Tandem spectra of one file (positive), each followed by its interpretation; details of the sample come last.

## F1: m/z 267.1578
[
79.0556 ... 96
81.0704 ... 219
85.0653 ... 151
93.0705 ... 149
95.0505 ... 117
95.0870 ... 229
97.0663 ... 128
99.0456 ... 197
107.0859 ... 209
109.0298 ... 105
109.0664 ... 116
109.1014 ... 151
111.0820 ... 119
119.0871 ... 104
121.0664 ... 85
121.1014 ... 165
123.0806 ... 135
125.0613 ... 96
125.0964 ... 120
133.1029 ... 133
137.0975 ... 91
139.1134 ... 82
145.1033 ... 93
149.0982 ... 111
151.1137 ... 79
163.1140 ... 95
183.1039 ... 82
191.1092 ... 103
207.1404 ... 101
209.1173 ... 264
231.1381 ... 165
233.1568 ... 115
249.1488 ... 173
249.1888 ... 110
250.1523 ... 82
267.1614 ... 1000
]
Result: Neutral losses: H2O to 249.1488, 2 H2O to 231.1381. Low-mass fragments fit 125.0964 C8H13O+, 123.0806 C8H11O+, 121.1014 C9H13+, 109.1014 C8H13+, 107.0859 C8H11+, 93.0705 C7H9+, 85.0653 C5H9O+, 81.0704 C6H9+. It comes off at 3.9 min.

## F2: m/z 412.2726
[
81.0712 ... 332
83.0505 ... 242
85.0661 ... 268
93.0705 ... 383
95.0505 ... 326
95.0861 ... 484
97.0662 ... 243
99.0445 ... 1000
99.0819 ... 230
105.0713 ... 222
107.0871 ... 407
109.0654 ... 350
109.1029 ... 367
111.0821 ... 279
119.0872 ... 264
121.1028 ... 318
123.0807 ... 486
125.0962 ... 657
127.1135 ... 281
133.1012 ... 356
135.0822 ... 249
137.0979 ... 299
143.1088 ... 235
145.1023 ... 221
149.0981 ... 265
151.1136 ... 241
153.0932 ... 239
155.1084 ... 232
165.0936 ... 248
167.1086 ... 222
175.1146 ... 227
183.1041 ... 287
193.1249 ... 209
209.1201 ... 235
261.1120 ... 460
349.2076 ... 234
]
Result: Low-mass fragments fit 133.1012 C10H13+, 125.0962 C8H13O+, 123.0807 C8H11O+, 109.0654 C7H9O+, 99.0445 C5H7O2+, 95.0861 C7H11+, 93.0705 C7H9+. It comes off at 4.0 min.

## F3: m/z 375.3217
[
270.2424 ... 1000 [C16H32NO2+]
271.2456 ... 203
375.3214 ... 108 [C20H43N2O4+ precursor]
]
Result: [M+H]+ of C20H42N2O4; a weak lead is CCCCCCCCCCCC(=O)N(CCO)CCN(CCO)CCO or something close to it. Estimated probability 0.51. It comes off at 4.2 min.
Candidates for C20H42N2O4 [M+H]+, with the chance of each: 0.51 CCCCCCCCCCCC(=O)N(CCO)CCN(CCO)CCO; 0.49 something else

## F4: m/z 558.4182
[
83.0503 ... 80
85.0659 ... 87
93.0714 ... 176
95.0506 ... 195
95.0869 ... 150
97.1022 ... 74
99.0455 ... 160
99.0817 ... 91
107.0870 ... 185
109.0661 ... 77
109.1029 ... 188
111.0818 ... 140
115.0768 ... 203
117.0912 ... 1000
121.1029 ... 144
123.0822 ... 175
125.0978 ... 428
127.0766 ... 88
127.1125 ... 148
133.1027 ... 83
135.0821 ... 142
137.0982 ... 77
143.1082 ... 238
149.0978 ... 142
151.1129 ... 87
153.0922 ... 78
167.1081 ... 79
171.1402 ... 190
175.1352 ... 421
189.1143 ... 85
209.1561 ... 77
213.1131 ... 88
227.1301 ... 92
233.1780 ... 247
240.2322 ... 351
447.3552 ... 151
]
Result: Tentative composition C27H60NO10+. This scan alone may not settle the call. It comes off at 4.3 min.

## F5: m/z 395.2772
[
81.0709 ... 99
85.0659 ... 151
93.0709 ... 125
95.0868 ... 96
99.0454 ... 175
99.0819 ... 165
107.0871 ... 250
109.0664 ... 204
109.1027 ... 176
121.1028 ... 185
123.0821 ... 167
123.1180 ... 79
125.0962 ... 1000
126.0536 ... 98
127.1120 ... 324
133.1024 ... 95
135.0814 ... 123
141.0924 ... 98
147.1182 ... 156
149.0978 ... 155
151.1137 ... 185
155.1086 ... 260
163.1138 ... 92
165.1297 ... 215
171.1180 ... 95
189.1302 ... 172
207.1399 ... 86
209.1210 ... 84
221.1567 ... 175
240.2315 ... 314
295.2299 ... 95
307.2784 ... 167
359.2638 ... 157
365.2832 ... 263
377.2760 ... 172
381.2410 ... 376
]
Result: Low-mass fragments fit 127.1120 C8H15O+, 125.0962 C8H13O+. It comes off at 4.3 min.

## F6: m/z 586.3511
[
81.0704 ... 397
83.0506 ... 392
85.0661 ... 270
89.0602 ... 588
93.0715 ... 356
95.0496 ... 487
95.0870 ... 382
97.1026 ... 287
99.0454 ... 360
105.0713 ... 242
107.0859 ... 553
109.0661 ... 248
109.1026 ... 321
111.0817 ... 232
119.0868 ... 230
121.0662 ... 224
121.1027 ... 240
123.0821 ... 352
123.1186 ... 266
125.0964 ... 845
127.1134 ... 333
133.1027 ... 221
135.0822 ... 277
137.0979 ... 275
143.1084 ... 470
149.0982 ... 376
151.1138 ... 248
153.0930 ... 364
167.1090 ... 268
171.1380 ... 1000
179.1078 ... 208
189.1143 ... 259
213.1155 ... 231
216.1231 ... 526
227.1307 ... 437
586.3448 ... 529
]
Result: Low-mass fragments fit 171.1380 C10H19O2+, 125.0964 C8H13O+, 107.0859 C8H11+, 95.0496 C6H7O+, 89.0602 C4H9O2+, 81.0704 C6H9+. Often a marker: 89.0602 (polyethylene glycol unit); isomers are possible. It comes off at 4.4 min.

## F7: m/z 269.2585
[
79.0556 ... 8
81.0705 ... 21 [C6H9+]
83.0868 ... 15
85.0662 ... 6
93.0714 ... 12
95.0506 ... 7
95.0860 ... 24 [C7H11+]
97.0663 ... 9
97.1027 ... 10
99.0820 ... 21
107.0858 ... 13 [C8H11+]
109.1014 ... 19 [C8H13+]
111.0819 ... 9
119.0872 ... 10
121.1015 ... 15 [C9H13+]
123.0821 ... 7
123.1183 ... 8
125.0964 ... 11 [C8H13O+]
133.1011 ... 16 [C10H13+]
135.1169 ... 13 [C10H15+]
137.0978 ... 7
139.1125 ... 6 [C9H15O+]
149.1340 ... 6
153.0932 ... 8
155.1083 ... 6
159.0208 ... 14
161.0979 ... 7
223.1303 ... 56
224.1373 ... 10
240.2319 ... 105 [C15H30NO+ loss of CH3N]
251.2011 ... 16
254.2516 ... 16
269.2585 ... 1000 [C16H33N2O+ precursor]
]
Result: Tentative composition C16H33N2O+. This ion alone may not settle the call. Estimated probability 0.87. It comes off at 4.4 min.

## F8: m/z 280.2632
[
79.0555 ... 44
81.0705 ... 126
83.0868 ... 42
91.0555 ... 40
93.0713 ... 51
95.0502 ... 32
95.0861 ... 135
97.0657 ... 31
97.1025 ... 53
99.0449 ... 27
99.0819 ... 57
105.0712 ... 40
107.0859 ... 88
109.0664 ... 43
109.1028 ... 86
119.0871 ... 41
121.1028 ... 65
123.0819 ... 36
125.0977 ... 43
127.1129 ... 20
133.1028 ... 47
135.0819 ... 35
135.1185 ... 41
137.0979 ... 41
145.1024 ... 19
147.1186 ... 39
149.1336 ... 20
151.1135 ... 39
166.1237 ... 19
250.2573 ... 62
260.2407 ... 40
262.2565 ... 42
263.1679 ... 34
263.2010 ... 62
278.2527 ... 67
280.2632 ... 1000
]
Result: Tentatively the lipid FA 18:2 amide (C18H33NO, [M+H]+). It comes off at 4.6 min.

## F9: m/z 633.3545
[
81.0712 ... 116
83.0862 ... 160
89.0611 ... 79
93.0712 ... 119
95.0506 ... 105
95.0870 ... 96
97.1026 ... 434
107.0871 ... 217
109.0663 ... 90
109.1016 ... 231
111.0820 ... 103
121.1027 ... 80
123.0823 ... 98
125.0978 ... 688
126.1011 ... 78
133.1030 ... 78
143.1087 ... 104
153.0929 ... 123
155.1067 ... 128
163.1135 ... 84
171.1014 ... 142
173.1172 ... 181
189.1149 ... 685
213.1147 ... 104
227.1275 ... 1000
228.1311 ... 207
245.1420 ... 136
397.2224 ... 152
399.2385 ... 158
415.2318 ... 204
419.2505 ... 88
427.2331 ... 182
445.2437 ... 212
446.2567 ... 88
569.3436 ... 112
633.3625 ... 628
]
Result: Low-mass fragments fit 173.1172 C9H17O3+, 171.1014 C9H15O3+, 155.1067 C9H15O2+, 109.1016 C8H13+, 83.0862 C6H11+. It comes off at 4.7 min.

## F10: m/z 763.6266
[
126.0526 ... 204 [C4H9NNaO2+]
268.2632 ... 98 [C17H34NO+]
290.2451 ... 196
335.3029 ... 245
336.3063 ... 55
393.3084 ... 1000
394.3116 ... 257
]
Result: Tentative composition C42H84N4NaO6+. Likely class: Carboxylic acids and derivatives. Estimated probability 0.80. It comes off at 4.9 min.

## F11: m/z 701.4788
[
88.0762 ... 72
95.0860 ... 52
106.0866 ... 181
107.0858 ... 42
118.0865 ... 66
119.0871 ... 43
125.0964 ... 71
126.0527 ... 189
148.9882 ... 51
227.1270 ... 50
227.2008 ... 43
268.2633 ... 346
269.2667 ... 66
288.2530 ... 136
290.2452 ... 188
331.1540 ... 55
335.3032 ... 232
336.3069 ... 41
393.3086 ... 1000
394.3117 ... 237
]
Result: Low-mass fragments fit 125.0964 C8H13O+, 118.0865 C5H12NO2+, 106.0866 C4H12NO2+, 95.0860 C7H11+, 88.0762 C4H10NO+. It comes off at 4.9 min.

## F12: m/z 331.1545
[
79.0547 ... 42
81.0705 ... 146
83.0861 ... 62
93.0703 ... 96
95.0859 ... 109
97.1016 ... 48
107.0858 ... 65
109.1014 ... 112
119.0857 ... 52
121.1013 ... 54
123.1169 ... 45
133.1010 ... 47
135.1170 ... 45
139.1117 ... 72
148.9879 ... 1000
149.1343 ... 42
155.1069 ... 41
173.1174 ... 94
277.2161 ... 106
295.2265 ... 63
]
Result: Low-mass fragments fit 173.1174 C9H17O3+, 139.1117 C9H15O+, 121.1013 C9H13+, 119.0857 C9H11+, 109.1014 C8H13+, 107.0858 C8H11+, 95.0859 C7H11+, 93.0703 C7H9+, 83.0861 C6H11+, 81.0705 C6H9+. It comes off at 5.0 min.

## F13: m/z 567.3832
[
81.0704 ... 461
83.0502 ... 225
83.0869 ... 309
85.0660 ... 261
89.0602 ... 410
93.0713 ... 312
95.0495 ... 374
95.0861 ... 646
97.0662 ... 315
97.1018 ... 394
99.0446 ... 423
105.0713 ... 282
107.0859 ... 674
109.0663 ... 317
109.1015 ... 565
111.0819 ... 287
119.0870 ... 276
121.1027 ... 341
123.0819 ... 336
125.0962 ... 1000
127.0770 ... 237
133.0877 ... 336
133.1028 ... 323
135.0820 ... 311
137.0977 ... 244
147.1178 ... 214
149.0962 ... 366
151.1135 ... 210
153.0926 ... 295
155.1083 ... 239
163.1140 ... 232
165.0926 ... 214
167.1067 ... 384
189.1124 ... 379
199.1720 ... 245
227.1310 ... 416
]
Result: Low-mass fragments fit 149.0962 C10H13O+, 125.0962 C8H13O+, 109.1015 C8H13+, 107.0859 C8H11+, 99.0446 C5H7O2+, 97.1018 C7H13+, 95.0861 C7H11+, 95.0495 C6H7O+, 89.0602 C4H9O2+, 81.0704 C6H9+. Often a marker: 89.0602 (polyethylene glycol unit); isomers are possible. It comes off at 5.0 min.

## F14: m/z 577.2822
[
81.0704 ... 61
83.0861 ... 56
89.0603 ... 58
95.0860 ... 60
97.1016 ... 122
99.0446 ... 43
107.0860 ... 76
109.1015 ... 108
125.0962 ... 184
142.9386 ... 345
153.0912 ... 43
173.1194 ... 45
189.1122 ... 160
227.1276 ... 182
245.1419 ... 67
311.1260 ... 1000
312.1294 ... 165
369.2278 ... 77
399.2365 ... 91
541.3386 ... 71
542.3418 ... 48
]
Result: Low-mass fragments fit 125.0962 C8H13O+, 109.1015 C8H13+, 107.0860 C8H11+, 97.1016 C7H13+, 95.0860 C7H11+, 89.0603 C4H9O2+, 83.0861 C6H11+, 81.0704 C6H9+. It comes off at 5.0 min.

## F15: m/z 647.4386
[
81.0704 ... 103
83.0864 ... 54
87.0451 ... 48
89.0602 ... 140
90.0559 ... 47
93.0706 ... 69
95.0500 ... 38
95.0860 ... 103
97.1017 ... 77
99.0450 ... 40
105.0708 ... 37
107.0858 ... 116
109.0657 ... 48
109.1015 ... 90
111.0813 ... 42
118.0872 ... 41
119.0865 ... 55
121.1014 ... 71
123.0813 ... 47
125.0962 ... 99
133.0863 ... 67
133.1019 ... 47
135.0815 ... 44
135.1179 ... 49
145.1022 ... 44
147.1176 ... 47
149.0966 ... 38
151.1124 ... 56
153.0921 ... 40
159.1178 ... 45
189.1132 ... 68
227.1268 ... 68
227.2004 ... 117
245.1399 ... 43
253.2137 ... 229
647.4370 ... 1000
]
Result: Low-mass fragments fit 151.1124 C10H15O+, 149.0966 C10H13O+, 133.0863 C6H13O3+, 125.0962 C8H13O+, 121.1014 C9H13+, 109.1015 C8H13+, 107.0858 C8H11+, 97.1017 C7H13+, 95.0860 C7H11+, 89.0602 C4H9O2+, 81.0704 C6H9+. Often a marker: 133.0863 (polyethylene glycol unit), 89.0602 (polyethylene glycol unit); isomers are possible. It comes off at 5.2 min.

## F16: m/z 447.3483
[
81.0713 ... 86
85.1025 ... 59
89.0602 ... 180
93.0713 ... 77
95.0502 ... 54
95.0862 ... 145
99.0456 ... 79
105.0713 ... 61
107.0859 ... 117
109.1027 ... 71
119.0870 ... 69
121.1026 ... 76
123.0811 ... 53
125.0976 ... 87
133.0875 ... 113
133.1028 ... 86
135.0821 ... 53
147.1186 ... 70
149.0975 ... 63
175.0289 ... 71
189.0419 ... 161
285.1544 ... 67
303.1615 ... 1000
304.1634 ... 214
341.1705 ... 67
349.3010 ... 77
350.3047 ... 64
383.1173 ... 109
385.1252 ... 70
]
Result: Low-mass fragments fit 123.0811 C8H11O+, 107.0859 C8H11+, 95.0862 C7H11+, 89.0602 C4H9O2+. Often a marker: 89.0602 (polyethylene glycol unit); isomers are possible. It comes off at 5.2 min.

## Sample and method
Source: Homo sapiens
Mass spectrometer: Q Exactive
Preparation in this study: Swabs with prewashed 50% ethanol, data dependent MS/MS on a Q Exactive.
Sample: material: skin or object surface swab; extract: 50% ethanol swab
Dataset: MS Group 4 Person 4.1 through 4.4
